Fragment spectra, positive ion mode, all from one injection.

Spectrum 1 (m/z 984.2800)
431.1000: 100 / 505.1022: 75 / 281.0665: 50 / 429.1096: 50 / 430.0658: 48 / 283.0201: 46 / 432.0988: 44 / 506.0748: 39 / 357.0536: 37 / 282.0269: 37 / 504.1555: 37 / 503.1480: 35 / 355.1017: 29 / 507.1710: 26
Likely siloxane background ion. A better scan would help confirm this. Elutes at 24.6 min.

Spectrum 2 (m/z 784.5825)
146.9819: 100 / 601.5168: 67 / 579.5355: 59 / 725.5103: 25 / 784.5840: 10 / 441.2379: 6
Tentative composition C42H84NNaO8P+. Likely class: Glycerophospholipids. Elutes at 21.8 min.
Peak assignments: 146.9819 C2H5NaO4P+; 441.2379 C21H39NaO6P+; 579.5355 C37H71O4+; 601.5168 C37H70NaO4+; 725.5103 C39H75NaO8P+; 784.5840 precursor

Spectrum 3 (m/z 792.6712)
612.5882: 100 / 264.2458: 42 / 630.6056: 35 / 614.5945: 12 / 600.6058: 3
Tentative composition C48H90NO7+. Elutes at 23.4 min.

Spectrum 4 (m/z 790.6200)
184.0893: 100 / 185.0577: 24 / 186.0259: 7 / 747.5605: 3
Tentative composition C47H84NO8+. Elutes at 21.8 min.
Peak assignments: 184.0893 C13H12O+•

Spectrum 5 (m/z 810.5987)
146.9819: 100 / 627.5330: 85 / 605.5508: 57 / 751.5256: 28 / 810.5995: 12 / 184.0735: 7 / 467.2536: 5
The ion is C44H86NNaO8P+. A better scan would help confirm this. Elutes at 21.8 min.
Peak assignments: 146.9819 C2H5NaO4P+; 467.2536 C23H41NaO6P+; 627.5330 C39H72NaO4+; 751.5256 C41H77NaO8P+; 810.5995 precursor

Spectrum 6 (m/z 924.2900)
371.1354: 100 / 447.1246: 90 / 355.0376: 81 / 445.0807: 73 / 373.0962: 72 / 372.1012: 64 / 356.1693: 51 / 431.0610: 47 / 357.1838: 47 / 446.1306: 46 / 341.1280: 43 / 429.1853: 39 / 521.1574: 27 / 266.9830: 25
Likely siloxane background ion. A better scan would help confirm this. Elutes at 22.2 min.

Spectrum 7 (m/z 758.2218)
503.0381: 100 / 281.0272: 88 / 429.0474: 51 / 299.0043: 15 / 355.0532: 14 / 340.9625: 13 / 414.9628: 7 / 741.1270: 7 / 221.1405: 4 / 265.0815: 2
Likely siloxane background ion. A better scan would help confirm this. Elutes at 22.8 min.

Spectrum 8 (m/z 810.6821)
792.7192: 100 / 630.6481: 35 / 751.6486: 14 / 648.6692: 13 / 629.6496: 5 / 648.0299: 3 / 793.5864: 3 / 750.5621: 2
Tentative composition C48H92NO8+. Much of the strong signal is not assigned to this ion. Elutes at 23.3 min.

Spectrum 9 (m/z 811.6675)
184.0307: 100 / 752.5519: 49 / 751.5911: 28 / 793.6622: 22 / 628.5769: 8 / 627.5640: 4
Likely the lipid SM 42:3;O2 (C47H91N2O6P, [M+H]+). A better scan would help confirm this. Elutes at 22.0 min.

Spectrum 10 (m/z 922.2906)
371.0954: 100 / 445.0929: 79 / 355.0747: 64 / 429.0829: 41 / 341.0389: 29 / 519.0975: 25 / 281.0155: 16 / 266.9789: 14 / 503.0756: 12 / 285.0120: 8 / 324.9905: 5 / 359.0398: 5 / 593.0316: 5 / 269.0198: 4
Likely siloxane background ion. A better scan would help confirm this. Elutes at 22.2 min.

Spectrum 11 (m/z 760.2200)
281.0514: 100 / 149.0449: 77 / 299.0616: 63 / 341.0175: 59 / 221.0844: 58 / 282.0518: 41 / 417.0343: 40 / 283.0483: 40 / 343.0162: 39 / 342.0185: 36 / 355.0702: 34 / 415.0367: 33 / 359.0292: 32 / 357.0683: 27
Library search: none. Formula: undetermined. Low-mass fragments fit 149.0449 C5H9O5+. Elutes at 22.8 min.

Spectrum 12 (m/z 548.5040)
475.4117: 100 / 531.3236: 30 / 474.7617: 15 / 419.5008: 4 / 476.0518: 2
The ion is C35H66NO3+. A better scan would help confirm this. Elutes at 23.3 min.

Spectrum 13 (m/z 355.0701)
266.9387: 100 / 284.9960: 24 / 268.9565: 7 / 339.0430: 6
Likely siloxane background ion. A better scan would help confirm this. Elutes at 23.5 min.

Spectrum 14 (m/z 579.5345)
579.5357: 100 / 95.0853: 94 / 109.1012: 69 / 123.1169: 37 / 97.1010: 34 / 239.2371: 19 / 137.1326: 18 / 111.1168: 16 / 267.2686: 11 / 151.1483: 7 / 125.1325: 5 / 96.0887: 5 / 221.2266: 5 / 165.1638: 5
Tentative composition C37H71O4+. Elutes at 24.1 min.
Peak assignments: 95.0853 C7H11+; 97.1010 C7H13+; 109.1012 C8H13+; 111.1168 C8H15+; 123.1169 C9H15+; 125.1325 C9H17+; 137.1326 C10H17+; 151.1483 C11H19+; 165.1638 C12H21+; 221.2266 C16H29+; 239.2371 C16H31O+; 267.2686 C18H35O+; 579.5357 precursor

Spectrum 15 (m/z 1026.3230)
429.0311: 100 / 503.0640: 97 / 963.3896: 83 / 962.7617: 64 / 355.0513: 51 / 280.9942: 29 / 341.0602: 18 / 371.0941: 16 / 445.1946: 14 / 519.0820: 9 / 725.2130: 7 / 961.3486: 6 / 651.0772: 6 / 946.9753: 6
Likely siloxane background ion. A better scan would help confirm this. Elutes at 22.1 min.

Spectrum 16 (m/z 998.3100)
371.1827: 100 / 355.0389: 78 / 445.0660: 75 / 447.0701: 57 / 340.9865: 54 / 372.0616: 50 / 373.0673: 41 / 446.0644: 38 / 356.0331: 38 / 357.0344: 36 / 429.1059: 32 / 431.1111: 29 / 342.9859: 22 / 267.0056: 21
Likely siloxane background ion. A better scan would help confirm this. Elutes at 22.9 min.

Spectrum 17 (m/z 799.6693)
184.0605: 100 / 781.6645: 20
Tentative composition C46H92N2O6P+. A better scan would help confirm this. Elutes at 22.5 min.

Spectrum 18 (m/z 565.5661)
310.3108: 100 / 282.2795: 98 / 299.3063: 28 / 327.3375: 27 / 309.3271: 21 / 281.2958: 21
[M+H]+ of C36H72N2O2; probably N-[2-(hexadecanoylamino)ethyl]octadecanamide, CCCCCCCCCCCCCCCCCC(=O)NCCNC(=O)CCCCCCCCCCCCCCC or a near isomer. Likely class: Fatty Acyls. Elutes at 22.7 min.
Possible structures for C36H72N2O2 [M+H]+ (probability): N-[2-(hexadecanoylamino)ethyl]octadecanamide, CCCCCCCCCCCCCCCCCC(=O)NCCNC(=O)CCCCCCCCCCCCCCC: 0.73; other: 0.27
Peak assignments: 281.2958 C18H37N2+; 282.2795 C18H36NO+; 299.3063 C18H39N2O+; 309.3271 C20H41N2+; 310.3108 C20H40NO+; 327.3375 C20H43N2O+

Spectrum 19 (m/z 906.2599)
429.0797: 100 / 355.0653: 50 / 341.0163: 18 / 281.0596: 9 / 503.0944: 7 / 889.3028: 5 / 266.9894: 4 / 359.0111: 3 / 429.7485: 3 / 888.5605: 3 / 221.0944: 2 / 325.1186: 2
Likely siloxane background ion. A better scan would help confirm this. Elutes at 24.2 min.

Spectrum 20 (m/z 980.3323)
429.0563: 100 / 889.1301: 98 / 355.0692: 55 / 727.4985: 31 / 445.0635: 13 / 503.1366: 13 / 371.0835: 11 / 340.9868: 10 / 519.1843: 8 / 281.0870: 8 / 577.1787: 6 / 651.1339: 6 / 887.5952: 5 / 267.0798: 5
Likely siloxane background ion. A better scan would help confirm this. Elutes at 22.3 min.

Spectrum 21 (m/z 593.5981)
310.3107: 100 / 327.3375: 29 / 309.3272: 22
[M+H]+ of C38H76N2O2; probably CCCCCCCCCCCCCCCCCC(=O)NCCNC(=O)CCCCCCCCCCCCCCCCC or a near isomer. Likely class: Fatty Acyls. Elutes at 23.8 min.
Possible structures for C38H76N2O2 [M+H]+ (probability): CCCCCCCCCCCCCCCCCC(=O)NCCNC(=O)CCCCCCCCCCCCCCCCC: 0.75; other: 0.25
Peak assignments: 309.3272 C20H41N2+; 310.3107 C20H40NO+; 327.3375 C20H43N2O+

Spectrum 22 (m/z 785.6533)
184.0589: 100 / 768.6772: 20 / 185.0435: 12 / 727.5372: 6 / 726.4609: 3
Tentative composition C45H90N2O6P+. Elutes at 21.9 min.

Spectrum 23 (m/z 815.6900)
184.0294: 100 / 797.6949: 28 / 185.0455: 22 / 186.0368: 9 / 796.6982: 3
Tentatively the lipid SM 42:2;O2 (C47H93N2O6P, [M+H]+). The selected precursor is its M+2 isotope peak. Elutes at 23.0 min.

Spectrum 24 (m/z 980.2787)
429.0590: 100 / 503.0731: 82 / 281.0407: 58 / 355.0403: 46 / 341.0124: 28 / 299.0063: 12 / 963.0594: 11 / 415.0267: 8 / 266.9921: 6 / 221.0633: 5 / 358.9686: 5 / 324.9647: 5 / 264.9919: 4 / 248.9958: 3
Likely siloxane background ion. A better scan would help confirm this. Elutes at 24.5 min.

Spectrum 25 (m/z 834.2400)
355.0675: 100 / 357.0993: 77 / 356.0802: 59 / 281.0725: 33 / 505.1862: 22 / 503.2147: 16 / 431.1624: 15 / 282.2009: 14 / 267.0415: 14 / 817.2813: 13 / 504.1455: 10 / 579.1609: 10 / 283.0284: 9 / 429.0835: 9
Likely siloxane background ion. A better scan would help confirm this. Elutes at 23.6 min.

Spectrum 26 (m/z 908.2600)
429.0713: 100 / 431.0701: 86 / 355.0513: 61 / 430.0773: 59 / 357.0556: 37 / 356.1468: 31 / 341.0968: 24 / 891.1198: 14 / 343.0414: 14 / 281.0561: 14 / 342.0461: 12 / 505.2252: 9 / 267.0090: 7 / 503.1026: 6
Likely siloxane background ion. A better scan would help confirm this. Elutes at 24.2 min.

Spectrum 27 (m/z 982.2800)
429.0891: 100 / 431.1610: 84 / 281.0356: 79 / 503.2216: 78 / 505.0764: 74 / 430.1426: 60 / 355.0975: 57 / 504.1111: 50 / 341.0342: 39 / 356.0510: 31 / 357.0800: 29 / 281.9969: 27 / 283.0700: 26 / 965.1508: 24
Likely siloxane background ion. A better scan would help confirm this. Elutes at 24.7 min.

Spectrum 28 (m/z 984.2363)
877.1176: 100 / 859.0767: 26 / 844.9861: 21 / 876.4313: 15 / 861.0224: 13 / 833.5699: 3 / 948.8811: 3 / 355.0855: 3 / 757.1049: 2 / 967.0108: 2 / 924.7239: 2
Likely siloxane background ion. A better scan would help confirm this. Elutes at 22.0 min.

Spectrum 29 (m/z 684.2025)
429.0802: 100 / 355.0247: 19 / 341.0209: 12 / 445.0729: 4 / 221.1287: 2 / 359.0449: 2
Likely siloxane background ion. A better scan would help confirm this. Elutes at 21.9 min.

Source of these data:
Species: Homo sapiens
MS platform: LTQ Velos ETD
Method: LC-MS/MS lipidomics, positive mode
Material: cerebrospinal fluid
Clinical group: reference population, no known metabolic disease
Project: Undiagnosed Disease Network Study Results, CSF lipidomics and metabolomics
